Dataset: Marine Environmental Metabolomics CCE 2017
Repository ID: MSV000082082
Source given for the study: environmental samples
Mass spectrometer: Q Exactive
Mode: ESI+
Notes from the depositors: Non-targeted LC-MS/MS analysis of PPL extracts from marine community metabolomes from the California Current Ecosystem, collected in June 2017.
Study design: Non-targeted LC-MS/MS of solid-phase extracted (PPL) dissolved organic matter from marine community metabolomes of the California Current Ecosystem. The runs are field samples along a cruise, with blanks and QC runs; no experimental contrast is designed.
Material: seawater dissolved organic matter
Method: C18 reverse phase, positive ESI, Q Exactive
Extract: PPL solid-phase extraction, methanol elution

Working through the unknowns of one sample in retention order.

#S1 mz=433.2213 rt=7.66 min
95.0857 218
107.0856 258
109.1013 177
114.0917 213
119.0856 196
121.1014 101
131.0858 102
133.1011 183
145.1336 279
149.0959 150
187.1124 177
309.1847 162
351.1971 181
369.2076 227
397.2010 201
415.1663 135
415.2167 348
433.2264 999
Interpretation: Small ions: 149.0959 C10H13O+, 145.1336 C7H17N2O+, 131.0858 C10H11+, 121.1014 C9H13+, 119.0856 C9H11+, 114.0917 C6H12NO+, 109.1013 C8H13+, 107.0856 C8H11+, 95.0857 C7H11+.

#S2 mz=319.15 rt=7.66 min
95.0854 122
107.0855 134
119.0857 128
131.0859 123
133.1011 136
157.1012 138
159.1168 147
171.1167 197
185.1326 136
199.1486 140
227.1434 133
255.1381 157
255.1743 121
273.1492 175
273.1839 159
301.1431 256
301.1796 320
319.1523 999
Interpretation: Small ions: 159.1168 C12H15+, 131.0859 C10H11+, 119.0857 C9H11+, 107.0855 C8H11+, 95.0854 C7H11+.

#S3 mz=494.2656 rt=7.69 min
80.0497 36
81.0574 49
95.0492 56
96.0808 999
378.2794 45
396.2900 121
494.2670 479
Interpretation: Small ions: 96.0808 C6H10N+, 95.0492 C6H7O+.

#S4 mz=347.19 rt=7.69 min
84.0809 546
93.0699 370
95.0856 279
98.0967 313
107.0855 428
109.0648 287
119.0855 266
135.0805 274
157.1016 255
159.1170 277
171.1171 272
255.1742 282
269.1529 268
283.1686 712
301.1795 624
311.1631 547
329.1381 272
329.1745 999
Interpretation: Probably not a sample metabolite as such: calcium adduct ion, CaC16H34NO2Cl+.

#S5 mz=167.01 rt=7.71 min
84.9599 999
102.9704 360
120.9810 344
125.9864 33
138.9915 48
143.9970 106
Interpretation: Probably not a sample metabolite as such: calcium adduct ion, CaC3H8N2O2Na+.

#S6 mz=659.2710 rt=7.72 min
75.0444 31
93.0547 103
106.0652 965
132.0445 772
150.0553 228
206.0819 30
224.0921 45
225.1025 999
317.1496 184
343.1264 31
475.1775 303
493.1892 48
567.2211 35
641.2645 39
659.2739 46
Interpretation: Small ions: 106.0652 C7H8N+, 93.0547 C3H9O3+.

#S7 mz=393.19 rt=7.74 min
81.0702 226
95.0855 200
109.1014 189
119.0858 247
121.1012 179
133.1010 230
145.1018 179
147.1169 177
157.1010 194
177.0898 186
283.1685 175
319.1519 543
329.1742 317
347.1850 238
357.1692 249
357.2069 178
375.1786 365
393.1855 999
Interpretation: Small ions: 147.1169 C11H15+, 121.1012 C9H13+, 119.0858 C9H11+, 109.1014 C8H13+, 95.0855 C7H11+, 81.0702 C6H9+.

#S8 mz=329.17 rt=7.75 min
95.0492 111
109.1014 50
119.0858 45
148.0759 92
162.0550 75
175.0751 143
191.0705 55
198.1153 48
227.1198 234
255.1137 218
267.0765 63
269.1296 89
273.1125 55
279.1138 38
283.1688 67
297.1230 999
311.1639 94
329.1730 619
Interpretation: Small ions: 109.1014 C8H13+, 95.0492 C6H7O+.

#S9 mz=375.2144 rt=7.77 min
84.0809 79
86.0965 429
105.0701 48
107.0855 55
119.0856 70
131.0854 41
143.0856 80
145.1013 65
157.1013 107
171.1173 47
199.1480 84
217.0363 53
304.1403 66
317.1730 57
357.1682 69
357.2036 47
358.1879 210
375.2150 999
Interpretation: Small ions: 171.1173 C13H15+, 143.0856 C11H11+, 131.0854 C10H11+, 119.0856 C9H11+, 107.0855 C8H11+, 105.0701 C8H9+, 86.0965 C5H12N+, 84.0809 C5H10N+.

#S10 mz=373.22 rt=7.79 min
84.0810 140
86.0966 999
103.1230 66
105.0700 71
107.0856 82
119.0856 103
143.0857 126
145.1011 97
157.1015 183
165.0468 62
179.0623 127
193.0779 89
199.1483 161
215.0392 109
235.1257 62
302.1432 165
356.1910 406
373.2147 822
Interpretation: Small ions: 143.0857 C11H11+, 119.0856 C9H11+, 107.0856 C8H11+, 105.0700 C8H9+, 103.1230 C5H15N2+, 86.0966 C5H12N+, 84.0810 C5H10N+.

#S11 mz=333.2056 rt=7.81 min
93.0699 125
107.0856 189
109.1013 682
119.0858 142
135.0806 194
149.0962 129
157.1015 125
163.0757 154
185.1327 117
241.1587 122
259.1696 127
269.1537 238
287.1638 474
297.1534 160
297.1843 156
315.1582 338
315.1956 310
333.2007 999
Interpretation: Small ions: 149.0962 C10H13O+, 135.0806 C9H11O+, 119.0858 C9H11+, 109.1013 C8H13+, 107.0856 C8H11+, 93.0699 C7H9+.

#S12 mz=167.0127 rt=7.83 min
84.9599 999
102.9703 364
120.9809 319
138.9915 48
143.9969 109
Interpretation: Reads as inorganic or metal-containing ion.

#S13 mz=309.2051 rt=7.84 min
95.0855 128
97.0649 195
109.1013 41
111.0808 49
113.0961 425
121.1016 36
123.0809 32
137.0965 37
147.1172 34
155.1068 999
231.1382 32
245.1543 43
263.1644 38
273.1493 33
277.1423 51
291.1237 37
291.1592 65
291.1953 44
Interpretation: The ion at 155.1068 would be the monomer if this is a proton-bound dimer. Small ions: 155.1068 C9H15O2+, 113.0961 C7H13O+, 97.0649 C6H9O+, 95.0855 C7H11+.

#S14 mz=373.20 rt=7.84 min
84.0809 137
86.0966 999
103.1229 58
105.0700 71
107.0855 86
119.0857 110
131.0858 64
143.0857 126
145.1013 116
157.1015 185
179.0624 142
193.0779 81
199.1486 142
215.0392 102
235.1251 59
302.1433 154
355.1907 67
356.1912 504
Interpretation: Small ions: 143.0857 C11H11+, 131.0858 C10H11+, 119.0857 C9H11+, 107.0855 C8H11+, 105.0700 C8H9+, 103.1229 C5H15N2+, 86.0966 C5H12N+, 84.0809 C5H10N+.

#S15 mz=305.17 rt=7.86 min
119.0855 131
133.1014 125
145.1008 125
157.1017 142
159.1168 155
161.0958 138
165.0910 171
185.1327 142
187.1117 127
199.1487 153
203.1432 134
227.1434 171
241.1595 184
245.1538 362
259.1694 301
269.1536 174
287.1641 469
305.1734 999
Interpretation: Probably not a sample metabolite as such: calcium adduct ion, CaC13H31NO2S+.

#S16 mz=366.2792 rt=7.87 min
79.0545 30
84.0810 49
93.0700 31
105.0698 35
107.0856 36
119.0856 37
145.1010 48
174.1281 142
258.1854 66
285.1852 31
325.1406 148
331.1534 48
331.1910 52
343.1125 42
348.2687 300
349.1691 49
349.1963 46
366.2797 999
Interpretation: Small ions: 174.1281 C12H16N+, 119.0856 C9H11+, 107.0856 C8H11+, 105.0698 C8H9+, 93.0700 C7H9+, 84.0810 C5H10N+, 79.0545 C6H7+.

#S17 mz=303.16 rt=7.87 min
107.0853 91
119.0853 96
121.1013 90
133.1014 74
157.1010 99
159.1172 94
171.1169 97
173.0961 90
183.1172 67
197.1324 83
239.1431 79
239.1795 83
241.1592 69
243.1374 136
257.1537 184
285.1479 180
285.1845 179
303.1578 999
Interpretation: Small ions: 171.1169 C13H15+, 159.1172 C12H15+, 121.1013 C9H13+, 119.0853 C9H11+, 107.0853 C8H11+.

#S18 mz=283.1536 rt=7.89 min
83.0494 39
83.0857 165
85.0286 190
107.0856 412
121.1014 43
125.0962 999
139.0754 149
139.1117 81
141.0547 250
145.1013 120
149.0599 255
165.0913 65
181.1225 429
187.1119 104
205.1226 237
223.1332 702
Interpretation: Small ions: 165.0913 C10H13O2+, 141.0547 C7H9O3+, 139.1117 C9H15O+, 125.0962 C8H13O+, 107.0856 C8H11+, 85.0286 C4H5O2+, 83.0857 C6H11+.

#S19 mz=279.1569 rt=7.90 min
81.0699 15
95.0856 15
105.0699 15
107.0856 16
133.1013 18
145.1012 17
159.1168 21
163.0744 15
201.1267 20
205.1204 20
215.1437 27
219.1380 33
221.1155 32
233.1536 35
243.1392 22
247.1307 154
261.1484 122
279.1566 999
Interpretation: Small ions: 107.0856 C8H11+, 95.0856 C7H11+, 81.0699 C6H9+.

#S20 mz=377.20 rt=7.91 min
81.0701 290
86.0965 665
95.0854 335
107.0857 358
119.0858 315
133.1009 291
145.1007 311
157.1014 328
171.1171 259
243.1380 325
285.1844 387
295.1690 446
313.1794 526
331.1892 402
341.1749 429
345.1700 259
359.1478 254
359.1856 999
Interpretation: Small ions: 171.1171 C13H15+, 119.0858 C9H11+, 107.0857 C8H11+, 95.0854 C7H11+, 86.0965 C5H12N+, 81.0701 C6H9+.

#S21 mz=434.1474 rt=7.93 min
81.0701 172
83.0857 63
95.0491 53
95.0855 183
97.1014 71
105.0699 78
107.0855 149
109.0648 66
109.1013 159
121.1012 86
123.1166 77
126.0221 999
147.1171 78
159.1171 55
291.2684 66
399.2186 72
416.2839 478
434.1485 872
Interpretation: Small ions: 159.1171 C12H15+, 147.1171 C11H15+, 123.1166 C9H15+, 121.1012 C9H13+, 109.1013 C8H13+, 109.0648 C7H9O+, 107.0855 C8H11+, 105.0699 C8H9+, 97.1014 C7H13+, 95.0855 C7H11+, 95.0491 C6H7O+, 83.0857 C6H11+, 81.0701 C6H9+.

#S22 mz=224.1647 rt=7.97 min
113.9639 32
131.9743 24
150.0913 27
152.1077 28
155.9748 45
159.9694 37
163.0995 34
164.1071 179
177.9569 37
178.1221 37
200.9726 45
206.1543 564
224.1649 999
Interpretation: Small ions: 164.1071 C10H14NO+.

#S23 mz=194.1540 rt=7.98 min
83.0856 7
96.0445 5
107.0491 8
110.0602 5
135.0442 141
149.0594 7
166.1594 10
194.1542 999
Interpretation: Small ions: 166.1594 C11H20N+, 107.0491 C7H7O+.

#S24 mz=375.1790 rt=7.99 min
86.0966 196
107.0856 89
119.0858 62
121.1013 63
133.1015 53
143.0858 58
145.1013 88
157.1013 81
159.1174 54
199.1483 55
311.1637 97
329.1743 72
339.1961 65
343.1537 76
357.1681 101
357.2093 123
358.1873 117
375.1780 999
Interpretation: Small ions: 159.1174 C12H15+, 143.0858 C11H11+, 121.1013 C9H13+, 119.0858 C9H11+, 107.0856 C8H11+, 86.0966 C5H12N+.

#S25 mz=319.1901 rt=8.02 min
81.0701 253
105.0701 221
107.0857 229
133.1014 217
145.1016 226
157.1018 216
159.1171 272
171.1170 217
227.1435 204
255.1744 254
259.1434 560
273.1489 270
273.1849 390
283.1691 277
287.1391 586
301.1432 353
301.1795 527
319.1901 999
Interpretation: Small ions: 171.1170 C13H15+, 159.1171 C12H15+, 107.0857 C8H11+, 105.0701 C8H9+, 81.0701 C6H9+.
